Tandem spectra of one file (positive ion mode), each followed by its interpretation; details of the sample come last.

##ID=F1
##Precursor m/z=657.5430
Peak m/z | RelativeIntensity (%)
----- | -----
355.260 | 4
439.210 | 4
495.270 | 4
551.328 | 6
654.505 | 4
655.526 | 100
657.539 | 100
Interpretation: Tentative composition C40H74NaO5+. This scan alone may not settle the call. RT 11.4 min.

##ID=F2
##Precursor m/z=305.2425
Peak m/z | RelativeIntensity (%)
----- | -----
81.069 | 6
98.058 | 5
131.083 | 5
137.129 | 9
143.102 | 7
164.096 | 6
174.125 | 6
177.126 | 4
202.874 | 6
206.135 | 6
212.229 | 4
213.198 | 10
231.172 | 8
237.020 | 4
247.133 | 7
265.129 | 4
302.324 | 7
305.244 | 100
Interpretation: Composition C18H34NaO2+; not identified further. Another ion of the same compound would help confirm this. RT 11.5 min.

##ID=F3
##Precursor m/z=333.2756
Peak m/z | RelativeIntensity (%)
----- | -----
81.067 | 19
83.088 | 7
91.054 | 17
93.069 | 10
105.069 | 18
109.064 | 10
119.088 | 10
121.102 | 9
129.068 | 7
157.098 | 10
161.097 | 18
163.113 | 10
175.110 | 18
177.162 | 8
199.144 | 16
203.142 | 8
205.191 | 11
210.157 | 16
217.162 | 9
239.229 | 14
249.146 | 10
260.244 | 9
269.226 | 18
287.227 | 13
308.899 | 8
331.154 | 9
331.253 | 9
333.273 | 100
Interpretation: Composition C22H37O2+; not identified further. This scan alone may not settle the call. RT 11.5 min.

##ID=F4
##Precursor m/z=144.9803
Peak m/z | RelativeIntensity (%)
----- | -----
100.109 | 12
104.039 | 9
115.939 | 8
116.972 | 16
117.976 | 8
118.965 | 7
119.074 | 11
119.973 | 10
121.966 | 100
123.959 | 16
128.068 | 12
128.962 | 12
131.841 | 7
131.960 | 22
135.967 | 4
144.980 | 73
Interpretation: Reads as inorganic or metal-containing ion. This scan alone may not settle the call. RT 11.6 min.

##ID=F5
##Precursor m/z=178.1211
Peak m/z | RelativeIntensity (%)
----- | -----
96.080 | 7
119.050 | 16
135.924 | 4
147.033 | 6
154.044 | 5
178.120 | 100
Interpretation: Composition C11H16NO+; not identified further. This scan alone may not settle the call. RT 11.6 min.

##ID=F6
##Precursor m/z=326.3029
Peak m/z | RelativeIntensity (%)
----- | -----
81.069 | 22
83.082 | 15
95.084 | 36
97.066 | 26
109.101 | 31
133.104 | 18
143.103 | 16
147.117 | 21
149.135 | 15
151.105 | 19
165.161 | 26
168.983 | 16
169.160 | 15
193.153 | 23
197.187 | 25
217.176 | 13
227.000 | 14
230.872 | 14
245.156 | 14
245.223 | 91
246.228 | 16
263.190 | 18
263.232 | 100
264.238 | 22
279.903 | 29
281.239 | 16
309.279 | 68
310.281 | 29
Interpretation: Assigned ions: 263.232 C18H31O+, 245.223 C18H29+, 197.187 C13H25O+, 165.161 C12H21+, 109.101 C8H13+, 95.084 C7H11+. Tentative composition C20H40NO2+. RT 11.7 min.

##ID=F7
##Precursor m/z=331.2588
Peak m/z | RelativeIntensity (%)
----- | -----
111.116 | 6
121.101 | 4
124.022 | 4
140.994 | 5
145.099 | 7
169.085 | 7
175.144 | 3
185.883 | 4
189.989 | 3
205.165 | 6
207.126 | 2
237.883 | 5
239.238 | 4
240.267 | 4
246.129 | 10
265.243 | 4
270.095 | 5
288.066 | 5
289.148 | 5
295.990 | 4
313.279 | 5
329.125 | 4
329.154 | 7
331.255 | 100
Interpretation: Low-mass fragments fit 121.101 C9H13+, 111.116 C8H15+. RT 11.7 min.

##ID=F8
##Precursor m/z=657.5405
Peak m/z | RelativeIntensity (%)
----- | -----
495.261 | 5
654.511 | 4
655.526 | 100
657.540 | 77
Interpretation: Tentative composition C40H74NaO5+. This scan alone may not settle the call. RT 11.8 min.

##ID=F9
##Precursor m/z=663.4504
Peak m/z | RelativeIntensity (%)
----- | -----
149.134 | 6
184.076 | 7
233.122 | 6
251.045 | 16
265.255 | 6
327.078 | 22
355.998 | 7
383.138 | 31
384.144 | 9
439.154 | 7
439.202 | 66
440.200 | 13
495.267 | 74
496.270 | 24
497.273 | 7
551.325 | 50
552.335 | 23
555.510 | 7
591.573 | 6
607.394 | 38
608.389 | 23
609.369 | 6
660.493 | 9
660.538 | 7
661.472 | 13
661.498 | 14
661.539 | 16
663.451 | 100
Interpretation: Composition C42H64O4P+; not identified further. This scan alone may not settle the call. RT 11.8 min.

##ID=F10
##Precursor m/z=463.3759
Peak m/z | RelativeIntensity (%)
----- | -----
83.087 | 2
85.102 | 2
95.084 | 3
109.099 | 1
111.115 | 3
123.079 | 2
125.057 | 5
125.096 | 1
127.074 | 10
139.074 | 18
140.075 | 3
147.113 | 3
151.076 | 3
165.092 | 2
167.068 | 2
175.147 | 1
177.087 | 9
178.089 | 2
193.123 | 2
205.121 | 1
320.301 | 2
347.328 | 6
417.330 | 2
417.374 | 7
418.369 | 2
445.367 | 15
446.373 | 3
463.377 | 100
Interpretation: Fragment formulas: 445.367 C29H49O3+, 139.074 C8H11O2+. Likely formula C29H50O4 ([M+H]+, ion C29H51O4+). RT 11.8 min.
Chance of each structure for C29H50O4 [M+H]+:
  Alpha-Tocospiro A, CC(=O)C1(O)C(C)=C(C)C(=O)C12CCC(C)(CCCC(C)CCCC(C)CCCC(C)C)O2: 0.15
  CC(=O)C12OC(C)(CCCC(C)CCCC(C)CCCC(C)C)CCC1(O)C(=O)C(C)=C2C: 0.09
  CC1=C(CCC(C)(O)CCCC(C)CCCC(C)CCCC(C)C)C(=O)C2(C)OC2(C)C1=O: 0.05
  CC1=C(C)C(=O)C2(C)OC(C)(CCCC(C)CCCC(C)CCCC(C)C)CCC2(O)C1=O: 0.04
  CC1=C(C)C(=O)C2(CCC(C)(O)CCCC(C)CCCC(C)CCCC(C)C)OC2(C)C1=O: 0.04
  not listed: 0.63

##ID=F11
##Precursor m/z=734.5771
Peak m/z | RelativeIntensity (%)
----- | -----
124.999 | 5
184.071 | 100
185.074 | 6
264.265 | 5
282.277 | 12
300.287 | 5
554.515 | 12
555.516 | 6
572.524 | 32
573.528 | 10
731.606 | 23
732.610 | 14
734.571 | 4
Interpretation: Losses from the precursor: C6H10O5 to 572.524, C6H12O6 to 554.515. RT 11.9 min.

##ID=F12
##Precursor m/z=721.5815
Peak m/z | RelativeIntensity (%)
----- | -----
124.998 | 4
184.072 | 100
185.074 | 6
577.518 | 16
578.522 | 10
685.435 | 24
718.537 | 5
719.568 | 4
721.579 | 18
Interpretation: Likely formula C39H81N2O7P ([M+H]+, ion C39H82N2O7P+). This scan alone may not settle the call. RT 11.9 min.

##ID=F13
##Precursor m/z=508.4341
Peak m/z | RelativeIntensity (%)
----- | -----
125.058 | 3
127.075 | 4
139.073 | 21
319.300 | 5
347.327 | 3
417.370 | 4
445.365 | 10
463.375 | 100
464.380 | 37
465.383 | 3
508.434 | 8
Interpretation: Ranked ion formulas (unconfirmed): C31H58NO4+, score 0.79. Assuming C31H58NO4+: fragments: 463.375 C29H51O4+, 445.365 C29H49O3+, 139.073 C8H11O2+. Losses from the precursor: C2H7N to 463.375. RT 11.9 min.

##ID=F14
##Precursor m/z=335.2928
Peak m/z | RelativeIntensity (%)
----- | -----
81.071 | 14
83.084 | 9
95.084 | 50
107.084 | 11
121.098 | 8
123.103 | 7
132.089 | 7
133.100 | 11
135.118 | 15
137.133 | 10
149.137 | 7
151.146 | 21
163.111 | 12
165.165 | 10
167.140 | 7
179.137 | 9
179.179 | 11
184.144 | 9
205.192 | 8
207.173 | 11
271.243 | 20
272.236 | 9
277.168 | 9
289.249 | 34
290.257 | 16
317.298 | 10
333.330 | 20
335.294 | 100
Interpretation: Probably FA 20:3 ethyl ester, C22H38O2, as [M+H]+. RT 11.9 min.

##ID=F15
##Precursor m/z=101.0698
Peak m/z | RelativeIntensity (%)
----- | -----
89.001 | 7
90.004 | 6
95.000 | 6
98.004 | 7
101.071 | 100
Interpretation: Tentative composition C4H9N2O+. This scan alone may not settle the call. RT 12.0 min.

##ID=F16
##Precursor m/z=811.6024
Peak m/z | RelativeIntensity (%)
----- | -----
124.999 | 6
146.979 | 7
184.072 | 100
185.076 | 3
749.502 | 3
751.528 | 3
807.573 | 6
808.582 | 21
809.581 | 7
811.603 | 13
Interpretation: Probably PC 38:4, C46H84NO8P, as [M+H]+. What was isolated is the M+1 isotope of that ion. RT 12.0 min.

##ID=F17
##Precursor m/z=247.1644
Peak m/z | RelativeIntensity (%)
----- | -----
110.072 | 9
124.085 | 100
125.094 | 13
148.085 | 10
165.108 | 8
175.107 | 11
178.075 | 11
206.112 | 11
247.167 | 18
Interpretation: Tentative composition C12H19N6+. This scan alone may not settle the call. RT 12.1 min.

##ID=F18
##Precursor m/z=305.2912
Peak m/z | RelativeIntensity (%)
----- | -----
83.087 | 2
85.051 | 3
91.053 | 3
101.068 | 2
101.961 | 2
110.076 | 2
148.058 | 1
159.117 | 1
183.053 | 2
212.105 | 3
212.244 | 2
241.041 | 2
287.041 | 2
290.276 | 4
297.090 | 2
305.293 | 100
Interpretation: Tentative composition C20H37N2+. This scan alone may not settle the call. RT 12.1 min.

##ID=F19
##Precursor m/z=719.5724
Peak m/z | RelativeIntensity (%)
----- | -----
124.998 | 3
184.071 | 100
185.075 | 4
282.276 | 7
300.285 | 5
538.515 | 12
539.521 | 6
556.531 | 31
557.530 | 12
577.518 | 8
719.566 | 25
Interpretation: Peaks explained: 557.530 C37H69N2O+, 539.521 C37H67N2+, 538.515 C34H68NO3+, 300.285 C18H38NO2+, 282.276 C18H36NO+, 184.071 C5H15NO4P+. Probably SM 34:1;O3, C39H79N2O7P, as [M+H]+. RT 12.1 min.

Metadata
Sample origin: Mus musculus
Mass spectrometer: maXis
Preparation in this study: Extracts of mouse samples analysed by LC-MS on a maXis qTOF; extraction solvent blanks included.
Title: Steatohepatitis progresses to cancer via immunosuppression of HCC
